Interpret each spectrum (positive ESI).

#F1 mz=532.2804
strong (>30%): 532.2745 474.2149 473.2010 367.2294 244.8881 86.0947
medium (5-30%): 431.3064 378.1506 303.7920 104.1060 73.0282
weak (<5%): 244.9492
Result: By mass alone: 104.1060 C5H14NO+, 73.0282 C3H5O2+. Commonly read as 104.1060 (choline), though other structures fit. RT = 770 s

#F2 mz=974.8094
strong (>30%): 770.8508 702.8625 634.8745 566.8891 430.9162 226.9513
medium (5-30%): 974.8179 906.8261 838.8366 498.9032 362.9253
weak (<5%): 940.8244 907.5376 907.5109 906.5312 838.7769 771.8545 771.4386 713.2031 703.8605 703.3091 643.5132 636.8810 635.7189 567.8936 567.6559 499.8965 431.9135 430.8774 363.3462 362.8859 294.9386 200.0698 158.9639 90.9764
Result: Probably not a sample metabolite as such: salt cluster ion, C14H14O28Na15+. RT = 907 s

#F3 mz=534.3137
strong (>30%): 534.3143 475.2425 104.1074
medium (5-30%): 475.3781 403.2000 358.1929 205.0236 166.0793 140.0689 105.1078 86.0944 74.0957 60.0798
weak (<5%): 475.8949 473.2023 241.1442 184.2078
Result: By mass alone: 104.1074 C5H14NO+, 74.0957 C4H12N+. Commonly read as 104.1074 (choline), though other structures fit. RT = 908 s

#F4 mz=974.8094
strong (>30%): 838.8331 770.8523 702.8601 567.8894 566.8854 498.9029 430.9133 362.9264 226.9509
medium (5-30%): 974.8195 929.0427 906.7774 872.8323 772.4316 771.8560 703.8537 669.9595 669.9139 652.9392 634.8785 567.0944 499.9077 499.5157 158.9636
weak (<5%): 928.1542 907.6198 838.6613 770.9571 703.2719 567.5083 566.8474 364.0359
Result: Probably not a sample metabolite as such: salt cluster ion, C14H14O28Na15+. RT = 1079 s

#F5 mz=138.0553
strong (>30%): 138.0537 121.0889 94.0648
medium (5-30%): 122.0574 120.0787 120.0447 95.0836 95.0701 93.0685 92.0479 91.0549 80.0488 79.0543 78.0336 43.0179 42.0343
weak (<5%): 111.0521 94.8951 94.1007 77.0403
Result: Tentative composition C7H8NO2+. A better scan would help confirm this. RT = 1115 s

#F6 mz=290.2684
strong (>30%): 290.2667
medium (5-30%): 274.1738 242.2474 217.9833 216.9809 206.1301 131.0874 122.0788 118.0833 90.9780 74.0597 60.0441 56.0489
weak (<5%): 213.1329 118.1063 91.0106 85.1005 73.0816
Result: Tentative composition C16H36NO3+. RT = 1117 s

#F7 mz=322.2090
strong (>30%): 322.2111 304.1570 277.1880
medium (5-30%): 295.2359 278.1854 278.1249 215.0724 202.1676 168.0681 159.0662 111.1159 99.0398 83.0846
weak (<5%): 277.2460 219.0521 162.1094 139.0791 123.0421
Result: Neutral losses: CH3NO to 277.1880. By mass alone: 111.1159 C8H15+, 83.0846 C6H11+. RT = 1129 s

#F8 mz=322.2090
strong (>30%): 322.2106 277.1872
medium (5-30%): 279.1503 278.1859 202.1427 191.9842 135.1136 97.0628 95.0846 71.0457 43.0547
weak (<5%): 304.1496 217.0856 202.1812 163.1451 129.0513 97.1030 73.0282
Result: Neutral losses: CH3NO to 277.1872. By mass alone: 95.0846 C7H11+, 73.0282 C3H5O2+, 43.0547 C3H7+. RT = 1180 s

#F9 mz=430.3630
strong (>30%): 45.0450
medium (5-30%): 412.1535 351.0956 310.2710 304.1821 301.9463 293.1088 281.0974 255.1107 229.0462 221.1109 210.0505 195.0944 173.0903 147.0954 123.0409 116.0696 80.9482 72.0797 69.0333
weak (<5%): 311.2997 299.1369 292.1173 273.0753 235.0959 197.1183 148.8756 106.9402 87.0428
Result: By mass alone: 116.0696 C5H10NO2+, 69.0333 C4H5O+. RT = 1317 s

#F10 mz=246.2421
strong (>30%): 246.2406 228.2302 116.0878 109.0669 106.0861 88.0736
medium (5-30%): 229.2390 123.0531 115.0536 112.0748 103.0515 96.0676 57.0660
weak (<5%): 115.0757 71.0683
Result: Composition C14H32NO2+; not identified further. A better scan would help confirm this. RT = 1465 s

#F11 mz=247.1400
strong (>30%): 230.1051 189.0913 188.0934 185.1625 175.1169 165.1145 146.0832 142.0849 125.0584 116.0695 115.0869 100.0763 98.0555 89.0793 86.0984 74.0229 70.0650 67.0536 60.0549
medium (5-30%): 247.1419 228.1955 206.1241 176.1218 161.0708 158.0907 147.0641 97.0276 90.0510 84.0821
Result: By mass alone: 116.0695 C5H10NO2+, 115.0869 C5H11N2O+, 100.0763 C5H10NO+, 74.0229 C2H4NO2+, 70.0650 C4H8N+, 67.0536 C5H7+. Commonly read as 70.0650 (proline immonium), though other structures fit. RT = 1819 s

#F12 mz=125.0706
strong (>30%): 84.0438 [C4H6NO+] 45.0339 [C2H5O+] 42.0345 [C2H4N+]
medium (5-30%): 125.0686 98.9838 96.0691 83.0492 [C5H7O+] 80.0467 69.0428 57.0694 [C4H9+] 44.0132 [CH2NO+] 43.0164
weak (<5%): 108.0799 108.0376 108.0275 80.0885 45.0650
Result: Tentative composition C6H9N2O+. A better scan would help confirm this. RT = 2177 s

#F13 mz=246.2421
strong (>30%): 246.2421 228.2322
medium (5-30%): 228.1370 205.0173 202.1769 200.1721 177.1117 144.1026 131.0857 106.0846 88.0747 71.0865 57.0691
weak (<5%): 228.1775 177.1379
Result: Composition C14H32NO2+; not identified further. RT = 2232 s

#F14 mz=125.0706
strong (>30%): 84.0436 [C4H6NO+] 42.0341 [C2H4N+]
medium (5-30%): 107.0576 95.0611 [C5H7N2+] 91.0524 69.0434 67.0374 43.0176 [C2H3O+]
weak (<5%): 51.0468 42.0573
Result: Tentative composition C6H9N2O+. The call may need more than this one scan. RT = 2372 s

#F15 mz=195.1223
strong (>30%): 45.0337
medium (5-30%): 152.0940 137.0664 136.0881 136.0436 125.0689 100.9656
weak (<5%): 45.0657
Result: By mass alone: 45.0337 C2H5O+. Ranked ion formulas (unconfirmed): C8H19O5+ (31% of fragment height). RT = 2425 s

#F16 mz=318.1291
strong (>30%): 238.1179 [C11H16N3O3+] 190.0973 [C10H12N3O+] 156.0785 124.0863 [C6H10N3+] 112.0852
medium (5-30%): 300.0483 289.0645 272.0512 270.2785 264.0990 234.0891 229.1121 220.1023 215.0486 203.1041 202.0986 190.9998 184.0900 180.0564 178.1000 175.0878 154.0968 [C7H12N3O+] 145.0752 [C9H9N2+] 126.0912 [C7H12NO+] 122.0816 [C4H12NO3+] 122.0593 [C7H8NO+] 110.0693 108.0540 96.0633 95.0592 [C5H7N2+] 83.0600 [C4H7N2+] 81.0441 [C4H5N2+] 81.0320 [C3H3N3+•] 58.0662 56.0492 [C3H6N+]
weak (<5%): 154.1975
Result: Tentative composition C12H20N3O7+. RT = 2581 s

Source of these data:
Sample origin: Homo sapiens
MS platform: 6545 Q-TOF LC/MS
Study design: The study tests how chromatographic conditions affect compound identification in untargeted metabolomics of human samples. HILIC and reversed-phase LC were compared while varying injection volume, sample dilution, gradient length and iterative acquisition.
Dose: 10 uL injection
Study: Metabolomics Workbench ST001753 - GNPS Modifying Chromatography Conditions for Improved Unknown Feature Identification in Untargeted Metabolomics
